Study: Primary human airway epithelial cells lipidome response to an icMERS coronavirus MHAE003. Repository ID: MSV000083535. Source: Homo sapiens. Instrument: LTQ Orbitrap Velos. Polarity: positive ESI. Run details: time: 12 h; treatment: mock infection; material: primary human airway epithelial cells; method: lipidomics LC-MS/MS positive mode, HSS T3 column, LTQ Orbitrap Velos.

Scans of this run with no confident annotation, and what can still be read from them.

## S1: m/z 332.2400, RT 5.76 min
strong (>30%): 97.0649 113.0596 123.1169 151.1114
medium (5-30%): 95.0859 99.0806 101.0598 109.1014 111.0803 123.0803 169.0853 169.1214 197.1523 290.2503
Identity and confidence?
Small ions: 123.1169 C9H15+, 109.1014 C8H13+, 95.0859 C7H11+.

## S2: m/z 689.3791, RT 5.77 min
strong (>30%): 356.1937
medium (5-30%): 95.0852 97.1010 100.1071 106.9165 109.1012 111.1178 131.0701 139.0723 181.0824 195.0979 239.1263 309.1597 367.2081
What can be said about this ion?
Small ions: 111.1178 C8H15+, 109.1012 C8H13+, 97.1010 C7H13+, 95.0852 C7H11+.

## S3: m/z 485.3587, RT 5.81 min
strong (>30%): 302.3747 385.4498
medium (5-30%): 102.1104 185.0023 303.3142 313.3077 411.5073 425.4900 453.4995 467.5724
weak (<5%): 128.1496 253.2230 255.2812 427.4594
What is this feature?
Composition C26H49N2O6+; not identified further. This scan alone may not settle the call. Some main peaks are unassigned, so the spectrum may be mixed.

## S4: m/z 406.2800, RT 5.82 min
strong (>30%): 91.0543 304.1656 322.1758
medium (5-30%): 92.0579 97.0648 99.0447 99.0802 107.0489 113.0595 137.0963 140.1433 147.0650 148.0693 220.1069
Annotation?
Small ions: 140.1433 C9H18N+, 99.0447 C5H7O2+, 91.0543 C7H7+. Possible markers: 91.0543 (benzyl or tropylium).

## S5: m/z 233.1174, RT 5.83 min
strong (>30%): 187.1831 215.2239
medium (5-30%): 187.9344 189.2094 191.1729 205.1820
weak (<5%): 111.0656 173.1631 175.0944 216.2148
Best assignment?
Composition C14H17O3+; not identified further. This scan alone may not settle the call. Some main peaks are unassigned, so the spectrum may be mixed.

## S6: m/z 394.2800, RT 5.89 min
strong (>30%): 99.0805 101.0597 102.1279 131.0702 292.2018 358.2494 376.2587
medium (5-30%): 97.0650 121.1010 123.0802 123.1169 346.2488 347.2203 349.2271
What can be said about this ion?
Small ions: 123.1169 C9H15+, 121.1010 C9H13+, 102.1279 C6H16N+.

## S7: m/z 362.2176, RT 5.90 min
strong (>30%): 91.0543 [C7H7+] 92.0576 97.0649 [C6H9O+] 99.0443 [C5H7O2+] 113.0597 [C6H9O2+]
medium (5-30%): 95.0858 [C7H11+] 101.0595 [C5H9O2+] 109.1012 [C8H13+] 111.0803 [C7H11O+] 115.0752 [C6H11O2+] 121.1010 [C9H13+] 123.0808 [C8H11O+] 127.0753 [C7H11O2+] 140.1437
Identity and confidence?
Ion formula probably C17H32NO7+. This scan alone may not settle the call.

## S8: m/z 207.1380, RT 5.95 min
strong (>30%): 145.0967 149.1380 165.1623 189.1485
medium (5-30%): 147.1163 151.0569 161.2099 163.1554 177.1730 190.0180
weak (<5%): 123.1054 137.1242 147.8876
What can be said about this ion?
Composition C13H19O2+; not identified further. This scan alone may not settle the call. Some main peaks are unassigned, so the spectrum may be mixed.

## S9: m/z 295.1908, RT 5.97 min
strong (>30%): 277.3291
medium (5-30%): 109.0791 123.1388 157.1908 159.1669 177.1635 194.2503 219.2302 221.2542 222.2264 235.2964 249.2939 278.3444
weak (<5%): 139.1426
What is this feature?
Composition C17H27O4+; not identified further. This scan alone may not settle the call. Some main peaks are unassigned, so the spectrum may be mixed.

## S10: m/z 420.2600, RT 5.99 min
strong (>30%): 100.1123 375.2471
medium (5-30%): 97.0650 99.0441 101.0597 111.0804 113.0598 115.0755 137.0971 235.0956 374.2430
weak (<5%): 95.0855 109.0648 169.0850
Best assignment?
Small ions: 137.0971 C9H13O+, 100.1123 C6H14N+.

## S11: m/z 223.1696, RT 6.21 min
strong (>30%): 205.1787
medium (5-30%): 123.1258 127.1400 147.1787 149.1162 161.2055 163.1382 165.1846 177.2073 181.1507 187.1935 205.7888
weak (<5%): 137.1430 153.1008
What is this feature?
Composition C14H23O2+; not identified further. This scan alone may not settle the call. Some main peaks are unassigned, so the spectrum may be mixed.

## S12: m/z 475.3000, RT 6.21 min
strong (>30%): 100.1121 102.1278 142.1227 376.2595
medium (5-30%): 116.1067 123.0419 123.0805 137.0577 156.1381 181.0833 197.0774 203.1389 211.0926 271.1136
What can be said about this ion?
Small ions: 102.1278 C6H16N+, 100.1121 C6H14N+.

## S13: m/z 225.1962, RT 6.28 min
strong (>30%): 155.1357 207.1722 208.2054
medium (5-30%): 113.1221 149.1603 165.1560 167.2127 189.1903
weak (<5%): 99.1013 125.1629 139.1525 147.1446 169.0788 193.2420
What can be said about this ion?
Composition C13H25N2O+; not identified further. This scan alone may not settle the call. Some main peaks are unassigned, so the spectrum may be mixed.

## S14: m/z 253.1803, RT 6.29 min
strong (>30%): 196.1695 217.1587 [C15H21O+] 235.1690 [C15H23O2+]
medium (5-30%): 98.0965 109.1012 [C8H13+] 123.0804 [C8H11O+] 125.0962 [C8H13O+] 137.0961 [C9H13O+] 138.1278 177.1273 [C12H17O+] 178.1589 193.1583 [C13H21O+] 207.1015 236.2012
Identity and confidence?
Ion C15H25O3+, likely [M+H]+ of C15H24O3; structure open.

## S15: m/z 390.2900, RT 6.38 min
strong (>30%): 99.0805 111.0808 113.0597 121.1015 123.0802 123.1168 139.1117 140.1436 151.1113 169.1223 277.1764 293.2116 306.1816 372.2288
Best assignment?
Small ions: 140.1436 C9H18N+, 123.1168 C9H15+, 121.1015 C9H13+.
